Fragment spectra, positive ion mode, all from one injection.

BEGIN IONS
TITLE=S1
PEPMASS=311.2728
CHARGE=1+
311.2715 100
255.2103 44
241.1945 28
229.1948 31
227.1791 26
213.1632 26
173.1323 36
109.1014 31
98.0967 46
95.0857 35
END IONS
Fragments with one fitting formula: 109.1014 C8H13+, 98.0967 C6H12N+, 95.0857 C7H11+. RT 6.7 min.

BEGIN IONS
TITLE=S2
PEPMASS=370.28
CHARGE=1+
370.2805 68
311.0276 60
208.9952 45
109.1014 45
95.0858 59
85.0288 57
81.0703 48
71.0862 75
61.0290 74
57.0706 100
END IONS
Ion formula probably C23H38NaO2+. What was isolated is the M+1 isotope of that ion. RT 6.7 min.

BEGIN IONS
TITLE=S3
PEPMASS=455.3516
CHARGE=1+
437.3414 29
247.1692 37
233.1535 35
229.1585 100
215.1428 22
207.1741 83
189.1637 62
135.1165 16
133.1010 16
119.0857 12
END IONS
Fragments with one fitting formula: 133.1010 C10H13+, 119.0857 C9H11+. RT 6.9 min.

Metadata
Species: Euphorbiaceae
MS platform: Q-Exactive Plus
Preparation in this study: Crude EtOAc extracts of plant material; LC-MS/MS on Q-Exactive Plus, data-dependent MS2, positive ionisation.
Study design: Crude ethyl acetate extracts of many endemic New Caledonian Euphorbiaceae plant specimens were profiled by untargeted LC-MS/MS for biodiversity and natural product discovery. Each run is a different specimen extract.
Setting: New Caledonia
Method: Q-Exactive Plus, ddMS2, positive mode
Extract: ethyl acetate
Material: plant crude extract
Dataset: New Caledonian Euphorbiaceae part2
Accession: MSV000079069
